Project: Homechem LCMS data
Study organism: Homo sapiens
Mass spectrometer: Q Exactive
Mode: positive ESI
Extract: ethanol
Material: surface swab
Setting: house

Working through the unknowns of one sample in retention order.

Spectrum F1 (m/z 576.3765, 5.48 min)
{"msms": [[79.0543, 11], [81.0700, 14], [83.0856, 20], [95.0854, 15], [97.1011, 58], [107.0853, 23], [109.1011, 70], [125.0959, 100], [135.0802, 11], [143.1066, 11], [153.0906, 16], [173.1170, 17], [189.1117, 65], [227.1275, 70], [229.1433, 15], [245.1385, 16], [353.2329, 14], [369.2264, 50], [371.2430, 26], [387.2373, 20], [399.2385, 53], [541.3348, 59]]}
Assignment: Fragments: 541.3348 C29H49O9+, 227.1275 C12H19O4+, 189.1117 C9H17O4+, 125.0959 C8H13O+, 109.1011 C8H13+, 97.1011 C7H13+. Best ion formula, uncertain: C29H54NO10+.

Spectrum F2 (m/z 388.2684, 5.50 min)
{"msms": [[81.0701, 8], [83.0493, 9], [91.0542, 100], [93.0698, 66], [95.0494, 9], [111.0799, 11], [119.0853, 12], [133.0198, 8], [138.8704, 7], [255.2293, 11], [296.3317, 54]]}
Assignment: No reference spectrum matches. Ranked ion formulas (unconfirmed): C21H42NOS2+, score 0.38. Low-mass fragments fit 119.0853 C9H11+, 93.0698 C7H9+, 91.0542 C7H7+.

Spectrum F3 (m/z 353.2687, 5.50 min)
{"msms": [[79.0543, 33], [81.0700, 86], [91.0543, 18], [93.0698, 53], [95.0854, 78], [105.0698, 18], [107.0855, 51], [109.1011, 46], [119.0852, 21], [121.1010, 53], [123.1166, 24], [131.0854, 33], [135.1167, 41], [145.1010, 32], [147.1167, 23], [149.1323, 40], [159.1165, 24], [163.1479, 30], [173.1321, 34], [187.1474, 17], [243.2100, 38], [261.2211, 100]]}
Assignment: A weak lead: MG 18:3, C21H36O4, [M+H]+.

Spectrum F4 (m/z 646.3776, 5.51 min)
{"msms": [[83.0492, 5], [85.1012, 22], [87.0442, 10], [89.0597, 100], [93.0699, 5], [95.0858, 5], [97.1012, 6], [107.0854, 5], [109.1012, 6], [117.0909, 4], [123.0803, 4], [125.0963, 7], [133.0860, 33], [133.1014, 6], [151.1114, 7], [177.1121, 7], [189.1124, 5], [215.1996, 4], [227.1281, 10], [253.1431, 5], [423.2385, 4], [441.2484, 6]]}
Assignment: Best ion formula, uncertain: C32H56NO12+. The call may need more than this one scan.

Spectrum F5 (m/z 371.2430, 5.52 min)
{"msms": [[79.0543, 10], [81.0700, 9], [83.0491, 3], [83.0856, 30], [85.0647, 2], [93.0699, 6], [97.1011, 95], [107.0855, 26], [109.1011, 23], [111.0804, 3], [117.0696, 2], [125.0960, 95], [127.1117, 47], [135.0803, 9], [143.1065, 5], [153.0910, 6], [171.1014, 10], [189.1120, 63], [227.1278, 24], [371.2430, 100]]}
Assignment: Main product ions: 189.1120 C9H17O4+, 125.0960 C8H13O+, 97.1011 C7H13+. Likely formula C20H34O6 ([M+H]+, ion C20H35O6+).

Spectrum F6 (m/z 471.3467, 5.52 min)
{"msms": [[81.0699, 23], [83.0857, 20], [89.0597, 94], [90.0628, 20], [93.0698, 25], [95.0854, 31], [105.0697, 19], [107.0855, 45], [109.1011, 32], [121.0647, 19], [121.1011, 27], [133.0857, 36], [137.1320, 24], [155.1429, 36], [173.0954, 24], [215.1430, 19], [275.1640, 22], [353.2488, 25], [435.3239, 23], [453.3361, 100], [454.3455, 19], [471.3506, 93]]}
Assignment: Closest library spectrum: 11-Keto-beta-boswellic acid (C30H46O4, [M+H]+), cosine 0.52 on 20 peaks; too weak to name it. Formula: undetermined. Precursor loses H2O to 453.3361, 2 H2O to 435.3239. Low-mass fragments fit 155.1429 C10H19O+, 107.0855 C8H11+, 89.0597 C4H9O2+.

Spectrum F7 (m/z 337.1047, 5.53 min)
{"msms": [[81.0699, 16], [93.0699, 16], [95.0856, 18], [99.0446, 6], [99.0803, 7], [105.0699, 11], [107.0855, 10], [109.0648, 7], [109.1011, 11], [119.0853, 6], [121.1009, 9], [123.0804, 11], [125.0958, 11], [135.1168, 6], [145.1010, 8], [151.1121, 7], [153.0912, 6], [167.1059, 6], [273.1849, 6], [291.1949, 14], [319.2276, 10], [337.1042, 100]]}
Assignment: Best ion formula, uncertain: C18H18NaO5+.

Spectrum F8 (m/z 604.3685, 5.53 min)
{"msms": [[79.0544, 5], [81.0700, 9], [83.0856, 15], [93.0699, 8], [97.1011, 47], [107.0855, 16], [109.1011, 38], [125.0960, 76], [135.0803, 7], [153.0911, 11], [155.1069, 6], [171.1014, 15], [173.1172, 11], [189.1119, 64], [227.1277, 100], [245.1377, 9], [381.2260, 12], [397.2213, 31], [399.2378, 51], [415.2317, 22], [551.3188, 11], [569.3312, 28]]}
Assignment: Main product ions: 227.1277 C12H19O4+, 125.0960 C8H13O+. Best ion formula, uncertain: C30H54NO11+.

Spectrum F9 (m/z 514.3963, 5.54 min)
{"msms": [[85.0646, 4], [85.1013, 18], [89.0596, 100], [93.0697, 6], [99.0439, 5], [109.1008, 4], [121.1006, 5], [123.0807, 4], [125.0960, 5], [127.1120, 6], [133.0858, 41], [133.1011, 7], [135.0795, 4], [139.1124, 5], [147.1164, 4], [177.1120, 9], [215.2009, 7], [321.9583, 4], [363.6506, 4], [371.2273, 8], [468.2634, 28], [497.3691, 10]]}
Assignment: Likely formula C25H52O9 ([M+NH4]+, ion C25H56NO9+). A better scan would help confirm this.
Ranked candidates for C25H52O9 [M+NH4]+: CCCCCCCCCOCCOCCOCCOCCOCCOCCOCCOCCO 0.45 | something else 0.55

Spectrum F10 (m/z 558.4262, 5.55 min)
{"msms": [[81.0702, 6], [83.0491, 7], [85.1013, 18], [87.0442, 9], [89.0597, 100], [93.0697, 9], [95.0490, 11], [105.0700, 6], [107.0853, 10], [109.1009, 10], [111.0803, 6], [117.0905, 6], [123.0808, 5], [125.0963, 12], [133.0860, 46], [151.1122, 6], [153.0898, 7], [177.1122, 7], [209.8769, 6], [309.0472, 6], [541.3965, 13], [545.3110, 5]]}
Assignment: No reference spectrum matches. Formula: undetermined. Low-mass fragments fit 133.0860 C6H13O3+, 89.0597 C4H9O2+, 85.1013 C6H13+.

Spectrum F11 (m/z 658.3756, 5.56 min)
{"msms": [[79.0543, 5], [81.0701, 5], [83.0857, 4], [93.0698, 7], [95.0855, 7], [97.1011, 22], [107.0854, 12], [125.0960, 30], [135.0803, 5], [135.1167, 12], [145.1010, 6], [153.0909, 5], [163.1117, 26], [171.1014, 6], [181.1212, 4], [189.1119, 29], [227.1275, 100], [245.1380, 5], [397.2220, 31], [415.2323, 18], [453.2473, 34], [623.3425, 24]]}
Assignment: Best ion formula, uncertain: C33H56NO12+. A better scan would help confirm this.

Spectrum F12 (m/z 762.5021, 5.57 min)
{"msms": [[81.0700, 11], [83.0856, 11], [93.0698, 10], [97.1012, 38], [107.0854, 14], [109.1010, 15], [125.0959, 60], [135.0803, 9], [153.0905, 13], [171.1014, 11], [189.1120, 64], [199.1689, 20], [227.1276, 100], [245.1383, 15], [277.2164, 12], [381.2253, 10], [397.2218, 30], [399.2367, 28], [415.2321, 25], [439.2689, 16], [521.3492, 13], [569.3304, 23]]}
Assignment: Likely formula C39H68O13 ([M+NH4]+, ion C39H72NO13+).

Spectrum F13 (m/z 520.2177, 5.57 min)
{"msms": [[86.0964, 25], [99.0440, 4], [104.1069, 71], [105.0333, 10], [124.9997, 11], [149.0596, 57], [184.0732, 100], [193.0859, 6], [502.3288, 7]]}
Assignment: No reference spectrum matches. Ranked ion formulas (unconfirmed): C26H34NO10+, score 0.83. Low-mass fragments fit 104.1069 C5H14NO+, 86.0964 C5H12N+.

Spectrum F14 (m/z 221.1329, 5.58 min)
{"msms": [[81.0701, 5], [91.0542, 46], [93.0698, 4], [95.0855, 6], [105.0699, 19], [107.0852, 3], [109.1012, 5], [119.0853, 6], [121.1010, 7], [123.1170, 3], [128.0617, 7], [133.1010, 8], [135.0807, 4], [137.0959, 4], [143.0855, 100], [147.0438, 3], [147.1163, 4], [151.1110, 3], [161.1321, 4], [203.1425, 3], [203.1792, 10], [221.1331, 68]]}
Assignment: Assigned ions: 143.0855 C11H11+, 133.1010 C10H13+, 105.0699 C8H9+, 91.0542 C7H7+. Best ion formula, uncertain: C17H17+.

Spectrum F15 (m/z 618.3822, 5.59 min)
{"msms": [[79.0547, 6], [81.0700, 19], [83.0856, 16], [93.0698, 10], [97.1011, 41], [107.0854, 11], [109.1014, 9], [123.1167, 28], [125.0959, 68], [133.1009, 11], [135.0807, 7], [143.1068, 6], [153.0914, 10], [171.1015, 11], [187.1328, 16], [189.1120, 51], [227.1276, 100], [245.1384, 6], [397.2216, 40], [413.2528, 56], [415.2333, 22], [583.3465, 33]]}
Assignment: Peaks explained: 413.2528 C22H37O7+, 227.1276 C12H19O4+, 125.0959 C8H13O+. Best ion formula, uncertain: C31H56NO11+.

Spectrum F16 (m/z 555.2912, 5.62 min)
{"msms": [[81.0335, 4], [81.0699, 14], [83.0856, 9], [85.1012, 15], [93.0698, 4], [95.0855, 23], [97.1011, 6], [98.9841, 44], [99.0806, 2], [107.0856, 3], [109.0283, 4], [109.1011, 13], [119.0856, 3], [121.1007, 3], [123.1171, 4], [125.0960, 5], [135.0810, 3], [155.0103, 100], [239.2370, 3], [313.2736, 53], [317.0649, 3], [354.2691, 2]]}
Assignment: Probably LPI 16:0, C25H49O12P, as [M+H-H2O]+.

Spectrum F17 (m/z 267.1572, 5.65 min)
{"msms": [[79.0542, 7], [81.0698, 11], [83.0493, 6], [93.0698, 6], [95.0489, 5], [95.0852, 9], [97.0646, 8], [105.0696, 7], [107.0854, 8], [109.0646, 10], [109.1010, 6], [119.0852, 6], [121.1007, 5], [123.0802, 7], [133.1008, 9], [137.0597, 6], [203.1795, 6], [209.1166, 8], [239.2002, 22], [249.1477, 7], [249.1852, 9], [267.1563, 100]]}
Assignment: Ion formula C13H24NaO4+; adduct and structure open. Class: Fatty Acyls. Another ion of the same compound would help confirm this.

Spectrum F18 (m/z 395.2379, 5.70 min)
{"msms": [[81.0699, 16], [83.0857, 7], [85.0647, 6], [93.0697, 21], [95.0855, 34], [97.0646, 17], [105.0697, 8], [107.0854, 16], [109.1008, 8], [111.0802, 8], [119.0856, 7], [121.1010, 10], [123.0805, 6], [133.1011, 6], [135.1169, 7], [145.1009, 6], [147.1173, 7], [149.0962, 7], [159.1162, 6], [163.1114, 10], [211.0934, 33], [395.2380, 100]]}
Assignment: Best ion formula, uncertain: C20H36NaO6+. Another ion of the same compound would help confirm this.

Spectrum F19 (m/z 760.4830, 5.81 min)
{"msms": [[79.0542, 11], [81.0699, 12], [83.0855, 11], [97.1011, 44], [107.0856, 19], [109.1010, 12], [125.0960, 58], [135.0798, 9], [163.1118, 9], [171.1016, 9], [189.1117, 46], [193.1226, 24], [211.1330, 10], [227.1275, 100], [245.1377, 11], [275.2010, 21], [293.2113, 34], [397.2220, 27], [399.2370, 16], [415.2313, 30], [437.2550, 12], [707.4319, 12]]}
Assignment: Likely formula C39H66O13 ([M+NH4]+, ion C39H70NO13+).

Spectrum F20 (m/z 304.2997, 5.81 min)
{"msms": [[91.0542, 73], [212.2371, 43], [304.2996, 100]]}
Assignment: Benzododecinium, CCCCCCCCCCCC[N+](C)(C)Cc1ccccc1 or a close isomer (C21H38N, [M]+). Class: Benzene and substituted derivatives.
Ranked candidates for C21H38N [M]+: Benzododecinium, CCCCCCCCCCCC[N+](C)(C)Cc1ccccc1 0.97 | something else 0.03

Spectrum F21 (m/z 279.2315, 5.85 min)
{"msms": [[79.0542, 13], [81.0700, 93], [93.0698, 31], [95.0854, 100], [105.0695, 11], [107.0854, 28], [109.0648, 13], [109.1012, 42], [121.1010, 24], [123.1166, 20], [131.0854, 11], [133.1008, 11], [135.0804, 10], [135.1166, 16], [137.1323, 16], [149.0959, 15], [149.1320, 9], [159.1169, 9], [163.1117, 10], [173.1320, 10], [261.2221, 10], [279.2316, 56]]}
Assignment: Probably FA 18:3, C18H30O2, as [M+H]+.

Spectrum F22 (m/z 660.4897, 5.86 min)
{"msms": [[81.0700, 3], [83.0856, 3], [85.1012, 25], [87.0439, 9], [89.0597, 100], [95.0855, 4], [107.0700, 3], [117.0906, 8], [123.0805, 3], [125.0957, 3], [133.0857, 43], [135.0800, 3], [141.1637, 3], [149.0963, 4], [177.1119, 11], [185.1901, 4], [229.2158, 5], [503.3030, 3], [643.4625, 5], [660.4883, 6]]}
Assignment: [M+NH4]+ of C32H66O12; a weak lead is CCCCCCCCCCOCCOCCOCCOCCOCCOCCOCCOCCOCCOCCOCCO or something close to it. Class: Organooxygen compounds.
Ranked candidates for C32H66O12 [M+NH4]+: CCCCCCCCCCOCCOCCOCCOCCOCCOCCOCCOCCOCCOCCOCCO 0.58 | something else 0.42
